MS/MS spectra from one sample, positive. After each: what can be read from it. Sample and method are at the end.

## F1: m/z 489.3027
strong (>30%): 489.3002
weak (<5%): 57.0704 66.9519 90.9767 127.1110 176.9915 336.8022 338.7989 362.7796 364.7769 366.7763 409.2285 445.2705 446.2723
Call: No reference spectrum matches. No confident formula. Low-mass fragments fit 57.0704 C4H9+. RT 42.6 min.

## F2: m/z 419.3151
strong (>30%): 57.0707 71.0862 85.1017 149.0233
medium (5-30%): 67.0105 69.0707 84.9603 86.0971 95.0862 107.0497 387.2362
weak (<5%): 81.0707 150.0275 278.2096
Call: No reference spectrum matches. No confident formula. Low-mass fragments fit 149.0233 C8H5O3+, 107.0497 C7H7O+, 95.0862 C7H11+, 86.0971 C5H12N+, 85.1017 C6H13+, 71.0862 C5H11+. Often a marker: 149.0233 (phthalate); isomers are possible. RT 42.6 min.

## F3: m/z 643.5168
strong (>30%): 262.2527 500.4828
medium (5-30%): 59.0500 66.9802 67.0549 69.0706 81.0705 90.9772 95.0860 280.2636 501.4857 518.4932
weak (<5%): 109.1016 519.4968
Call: Tentatively CCCCCCCCCC=CCCC=CC(O)C(COP(=O)(O)CCN)NC(=O)CCCCCCCCCCCCCCC or a related isomer (C36H71N2O5P, [M+H]+). Class: Sphingolipids. Confidence 0.52. RT 42.6 min.
Assigned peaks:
  59.0500 C3H7O+
  67.0549 C5H7+
  69.0706 C5H9+
  81.0705 C6H9+
  95.0860 C7H11+
  109.1016 C8H13+
  280.2636 C18H34NO+
  500.4828 C34H62NO+ loss of C2H10NO4P
Structure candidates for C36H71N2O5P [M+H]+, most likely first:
  38% CCCCCCCCCC=CCCC=CC(O)C(COP(=O)(O)CCN)NC(=O)CCCCCCCCCCCCCCC
  62% not listed

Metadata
Source: Bathymodiolus gladius
Mass spectrometer: Q Exactive
Study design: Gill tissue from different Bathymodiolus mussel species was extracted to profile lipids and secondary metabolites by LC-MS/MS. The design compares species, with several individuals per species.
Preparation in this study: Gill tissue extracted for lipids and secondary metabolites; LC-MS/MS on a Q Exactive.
Material: gill tissue
Title: Bathymodiolus comp
Tags: metabolomics
Repository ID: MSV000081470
